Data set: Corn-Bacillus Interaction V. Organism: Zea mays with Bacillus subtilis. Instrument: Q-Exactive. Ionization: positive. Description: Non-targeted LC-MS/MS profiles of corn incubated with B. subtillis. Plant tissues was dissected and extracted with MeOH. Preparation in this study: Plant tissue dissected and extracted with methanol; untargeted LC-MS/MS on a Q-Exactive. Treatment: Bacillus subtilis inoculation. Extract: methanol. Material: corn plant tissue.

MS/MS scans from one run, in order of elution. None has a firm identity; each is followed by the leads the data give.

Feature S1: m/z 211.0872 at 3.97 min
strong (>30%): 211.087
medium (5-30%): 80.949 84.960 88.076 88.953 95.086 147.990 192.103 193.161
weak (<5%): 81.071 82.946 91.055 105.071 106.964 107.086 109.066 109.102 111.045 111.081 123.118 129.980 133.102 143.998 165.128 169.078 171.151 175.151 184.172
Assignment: Ion formula probably C13H11N2O+. This spectrum alone may not be enough to confirm it.

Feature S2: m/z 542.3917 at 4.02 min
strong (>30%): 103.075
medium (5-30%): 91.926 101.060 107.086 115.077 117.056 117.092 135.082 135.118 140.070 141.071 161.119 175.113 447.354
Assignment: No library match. No confident formula. Small ions: 107.086 C8H11+, 103.075 C5H11O2+, 101.060 C5H9O2+.

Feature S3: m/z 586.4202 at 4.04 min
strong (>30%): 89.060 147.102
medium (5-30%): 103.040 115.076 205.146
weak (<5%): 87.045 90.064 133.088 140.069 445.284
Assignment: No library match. Candidate ion formulas, none certain: C32H57N3NaO5+, score 0.12. Small ions: 147.102 C7H15O3+, 89.060 C4H9O2+. Commonly read as 89.060 (polyethylene glycol unit), though other structures fit.

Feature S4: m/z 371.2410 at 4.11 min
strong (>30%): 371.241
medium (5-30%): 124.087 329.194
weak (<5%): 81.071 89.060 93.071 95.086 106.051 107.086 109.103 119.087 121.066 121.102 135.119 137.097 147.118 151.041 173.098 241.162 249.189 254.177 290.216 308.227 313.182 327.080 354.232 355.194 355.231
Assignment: Ion formula C18H36NaO6+; adduct and structure open. Another ion of the same compound would help confirm this.

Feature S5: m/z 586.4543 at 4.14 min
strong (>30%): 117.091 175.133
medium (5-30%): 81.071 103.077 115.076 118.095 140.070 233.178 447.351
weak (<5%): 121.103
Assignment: C29H64NO10+; most likely C29H60O10 as [M+NH4]+. No structure assigned. Class: Organooxygen compounds. A better scan would help confirm this. (p = 0.81).
Chance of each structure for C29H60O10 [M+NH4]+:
  CCOCC(C)OCC(C)OCC(C)OCC(C)OCC(C)OCC(C)OCC(C)OCC(C)OCC(C)O: 28%
  CCOC(C)COC(C)COC(C)COC(C)COC(C)COC(C)COC(C)COC(C)COC(C)CO: 22%
  not listed: 50%
Peak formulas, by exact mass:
  81.071: C6H9+
  115.076: C6H11O2+
  117.091: C6H13O2+
  175.133: C9H19O3+

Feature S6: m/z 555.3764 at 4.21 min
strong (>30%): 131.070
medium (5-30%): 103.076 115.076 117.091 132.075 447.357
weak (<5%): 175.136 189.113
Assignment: C27H55O11+; most likely C27H54O11 as [M+H]+. No structure assigned. (p = 0.85).
Chance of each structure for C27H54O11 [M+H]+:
  CC(O)COC(C)COC(C)COC(C)COC(C)COC(C)COC(C)COC(C)COC(C)C(=O)O (in silico): 14%
  CC(O)COC(C)COC(C)COC(C)C(=O)OC(C)COC(C)COC(C)COC(C)COC(C)CO: 8%
  CC(O)COC(C)COC(C)COC(C)COC(C)COC(C)COC(C)COC(C)COCCC(=O)O: 7%
  not listed: 71%
Peak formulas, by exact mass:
  103.076: C5H11O2+
  115.076: C6H11O2+
  117.091: C6H13O2+
  131.070: C6H11O3+

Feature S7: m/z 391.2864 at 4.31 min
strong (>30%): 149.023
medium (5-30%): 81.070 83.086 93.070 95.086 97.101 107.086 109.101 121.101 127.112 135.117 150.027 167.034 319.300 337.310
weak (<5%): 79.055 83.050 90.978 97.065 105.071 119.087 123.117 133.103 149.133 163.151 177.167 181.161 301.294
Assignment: C24H39O4+; most likely C24H38O4 as [M+H]+. No structure assigned. (p = 0.87).
Peak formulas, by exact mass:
  81.070: C6H9+
  83.086: C6H11+
  93.070: C7H9+
  95.086: C7H11+
  97.065: C6H9O+
  97.101: C7H13+
  107.086: C8H11+
  109.101: C8H13+
  121.101: C9H13+
  123.117: C9H15+
  127.112: C8H15O+
  135.117: C10H15+
  149.023: C8H5O3+
  167.034: C8H7O4+
  319.300: C22H39O+ (loss of C2O3)

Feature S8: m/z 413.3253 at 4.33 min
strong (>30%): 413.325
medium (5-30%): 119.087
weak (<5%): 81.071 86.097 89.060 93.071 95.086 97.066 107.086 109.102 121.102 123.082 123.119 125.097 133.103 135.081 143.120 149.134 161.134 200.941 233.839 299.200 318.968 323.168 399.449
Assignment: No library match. No confident formula. Small ions: 107.086 C8H11+, 97.066 C6H9O+, 95.086 C7H11+, 89.060 C4H9O2+, 86.097 C5H12N+, 81.071 C6H9+. Commonly read as 89.060 (polyethylene glycol unit), 86.097 (leucine or isoleucine immonium), though other structures fit.
